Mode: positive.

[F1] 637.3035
184.073;5
259.169;5 "C17H23O2+"
337.023;16 "C11H15O8P2+"
393.085;27 "C15H23O8P2+"
469.116;13 "C21H27O8P2+"
525.180;69 "C25H35O8P2+"
581.242;100 "C29H43O8P2+"
637.303;5 "precursor"
Interpretation: Tentatively CC(C)(C)c1ccc(OP2(=O)OCC3(CO2)COP(=O)(Oc2ccc(C(C)(C)C)cc2C(C)(C)C)OC3)c(C(C)(C)C)c1 (C33H50O8P2, [M+H]+). A better scan would help confirm this. Confidence 0.60. tR 20.0 min.
Candidates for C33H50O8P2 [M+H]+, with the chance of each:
- 0.60 CC(C)(C)c1ccc(OP2(=O)OCC3(CO2)COP(=O)(Oc2ccc(C(C)(C)C)cc2C(C)(C)C)OC3)c(C(C)(C)C)c1
- 0.40 none of these

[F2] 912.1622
97.065;4 "C6H9O+"
107.086;5 "C8H11+"
135.117;27 "C10H15+"
153.128;11 "C10H17O+"
276.041;5
340.004;100
628.751;4
Interpretation: Tentatively 3-Hydroxy-3-methylglutaryl-CoA, CC(O)(CC(=O)O)CC(=O)SCCNC(=O)CCNC(=O)C(O)C(C)(C)COP(=O)(O)OP(=O)(O)OCC1OC(n2cnc3c(N)ncnc32)C(O)C1OP(=O)(O)O or a related isomer (C27H44N7O20P3S, [M+H]+). Confidence 0.52. tR 20.0 min.
Candidates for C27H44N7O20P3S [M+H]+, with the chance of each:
- 0.37 3-Hydroxy-3-methylglutaryl-CoA, CC(O)(CC(=O)O)CC(=O)SCCNC(=O)CCNC(=O)C(O)C(C)(C)COP(=O)(O)OP(=O)(O)OCC1OC(n2cnc3c(N)ncnc32)C(O)C1OP(=O)(O)O
- 0.63 none of these

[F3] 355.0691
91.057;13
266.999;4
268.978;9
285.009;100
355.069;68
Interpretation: Reads as siloxane background ion. Confidence 0.95. tR 20.1 min.

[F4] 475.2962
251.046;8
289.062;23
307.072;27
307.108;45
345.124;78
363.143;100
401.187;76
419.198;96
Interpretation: Best ion formula, uncertain: C28H44O4P+. Some main peaks are unassigned, so the spectrum may be mixed. tR 20.2 min.

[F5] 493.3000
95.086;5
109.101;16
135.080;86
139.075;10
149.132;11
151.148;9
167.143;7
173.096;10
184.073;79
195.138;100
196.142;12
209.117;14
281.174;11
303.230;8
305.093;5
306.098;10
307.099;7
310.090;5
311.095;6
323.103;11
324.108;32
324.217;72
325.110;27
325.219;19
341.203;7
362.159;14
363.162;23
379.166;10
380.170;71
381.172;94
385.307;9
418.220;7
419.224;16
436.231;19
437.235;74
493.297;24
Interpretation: Low-mass fragments fit 167.143 C11H19O+, 151.148 C11H19+, 149.132 C11H17+, 109.101 C8H13+, 95.086 C7H11+. tR 20.3 min.

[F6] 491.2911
193.158;8 "C13H21O+"
305.093;15 "C16H18O4P+"
323.104;37 "C16H20O5P+"
361.156;47 "C20H26O4P+"
379.166;100 "C20H28O5P+"
417.218;10 "C24H34O4P+"
435.229;75 "C24H36O5P+"
491.291;28 "precursor"
Interpretation: Ion C28H44O5P+, likely [M+H]+ of C28H43O5P; structure open. Confidence 0.85. tR 20.3 min.

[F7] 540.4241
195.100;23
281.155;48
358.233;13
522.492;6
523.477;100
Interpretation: Best ion formula, uncertain: C31H58NO6+. A better scan would help confirm this. Some main peaks are unassigned, so the spectrum may be mixed. tR 20.5 min.

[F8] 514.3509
121.065;19 "C8H9O+"
133.086;34
161.096;8 "C11H13O+"
165.091;36 "C10H13O2+"
203.107;10 "C13H15O2+"
209.117;19 "C12H17O3+"
221.116;4 "C13H17O3+"
221.153;10 "C14H21O2+"
227.128;4 "C12H19O4+"
247.207;4 "C17H27O+"
255.064;11 "C15H11O4+"
269.117;8 "C17H17O3+"
270.277;11
271.152;4
271.283;6
273.076;11 "C15H13O5+"
277.179;13 "C17H25O3+"
288.289;4 "C17H38NO2+"
291.231;12 "C19H31O2+"
311.127;37
315.180;64
325.179;15 "C21H25O3+"
329.137;64 "C19H21O5+"
361.271;9
367.190;45
381.242;7 "C25H33O3+"
385.200;100 "C23H29O5+"
399.323;5
423.253;5
441.262;44 "C27H37O5+"
443.349;84
444.351;29
467.388;5
Interpretation: Ion C31H48NO5+, likely [M+NH4]+ of C31H44O5; structure open. Confidence 0.77. tR 20.6 min.

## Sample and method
Source: Homo sapiens
Instrument: LTQ Orbitrap Velos
Preparation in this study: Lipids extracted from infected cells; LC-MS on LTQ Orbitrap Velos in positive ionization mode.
Sample: strain: 2B4; method: lipidomics, positive ionization, LTQ Orbitrap Velos; material: cells; dose: MOI 5; time: 12 h post-infection; treatment: icSARS-CoV delta ORF6 mutant infection
Data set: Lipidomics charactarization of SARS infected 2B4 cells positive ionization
Tags: proteomics
Repository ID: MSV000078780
